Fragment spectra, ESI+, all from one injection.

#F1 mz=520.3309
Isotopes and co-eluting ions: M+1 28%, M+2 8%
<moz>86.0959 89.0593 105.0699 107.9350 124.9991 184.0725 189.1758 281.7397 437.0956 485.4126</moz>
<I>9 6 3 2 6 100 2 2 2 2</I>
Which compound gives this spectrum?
No confident formula. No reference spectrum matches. RT = 3.7 min CE 35.

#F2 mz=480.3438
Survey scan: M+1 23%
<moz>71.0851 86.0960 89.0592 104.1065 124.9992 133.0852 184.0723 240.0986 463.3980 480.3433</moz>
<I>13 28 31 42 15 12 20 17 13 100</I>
<ann>"C5H11+" "C5H12N+" "" "C5H14NO+" "C2H6O4P+" "" "C5H15NO4P+" "C8H19NO5P+" "" "C24H51NO6P+ (precursor)"</ann>
Identity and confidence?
Ion C24H51NO6P+, likely [M+H]+ of C24H50NO6P; structure open. Class: Glycerophospholipids. (p = 0.77). RT = 3.8 min CE 35.

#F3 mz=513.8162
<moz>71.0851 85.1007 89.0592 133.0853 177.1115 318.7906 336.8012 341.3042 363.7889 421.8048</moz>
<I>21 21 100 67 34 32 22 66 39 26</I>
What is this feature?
Likely inorganic or metal-containing ion. (p = 0.80) The spectrum may be mixed. RT = 3.8 min CE 35.

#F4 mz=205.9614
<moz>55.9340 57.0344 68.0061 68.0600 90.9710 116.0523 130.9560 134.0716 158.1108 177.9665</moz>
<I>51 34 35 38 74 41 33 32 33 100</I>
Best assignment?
Likely inorganic or metal-containing ion. A better scan would help confirm this. (p = 0.78) The spectrum may be mixed. RT = 3.8 min CE 35.

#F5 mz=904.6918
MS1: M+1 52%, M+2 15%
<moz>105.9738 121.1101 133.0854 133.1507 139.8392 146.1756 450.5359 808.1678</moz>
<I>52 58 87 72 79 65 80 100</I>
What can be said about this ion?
Ion formula probably C46H98NO15+. A better scan would help confirm this. Much of the strong signal is not assigned to this ion. RT = 3.8 min CE 35.

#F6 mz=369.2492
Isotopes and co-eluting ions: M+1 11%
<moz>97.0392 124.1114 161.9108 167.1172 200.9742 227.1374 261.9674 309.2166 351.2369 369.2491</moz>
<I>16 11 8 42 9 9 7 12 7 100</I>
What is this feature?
Tentative formulas, best first: C18H33N4O4+ 0.66. If right, neutral C18H32N4O4, [M+H]+. Under C18H33N4O4+: fragments: 351.2369 C18H31N4O3+, 309.2166 C17H29N2O3+, 227.1374 C11H19N2O3+, 167.1172 C9H15N2O+, 124.1114 C8H14N+, 97.0392 C4H5N2O+. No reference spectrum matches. RT = 3.8 min CE 35.

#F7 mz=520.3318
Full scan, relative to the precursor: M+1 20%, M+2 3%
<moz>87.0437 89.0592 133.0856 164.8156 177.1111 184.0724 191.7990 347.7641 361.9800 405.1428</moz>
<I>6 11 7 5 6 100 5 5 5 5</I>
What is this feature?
No confident formula. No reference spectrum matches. RT = 3.8 min CE 35.

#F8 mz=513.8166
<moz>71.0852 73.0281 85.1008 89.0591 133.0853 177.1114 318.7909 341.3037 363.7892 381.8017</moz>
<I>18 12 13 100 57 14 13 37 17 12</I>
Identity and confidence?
Likely inorganic or metal-containing ion. A better scan would help confirm this. (p = 0.78) The spectrum may be mixed. RT = 3.8 min CE 35.

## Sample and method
Species: Homo sapiens
Mass spectrometer: Obitrap ID-X Tribrid
Method: HILIC, positive ESI, metabolomics
Material: tibial bone
Clinical group: deceased body donor
Time: 2-10 days (fresh, pre-placement)
Decomposition stage: Fresh
Dataset: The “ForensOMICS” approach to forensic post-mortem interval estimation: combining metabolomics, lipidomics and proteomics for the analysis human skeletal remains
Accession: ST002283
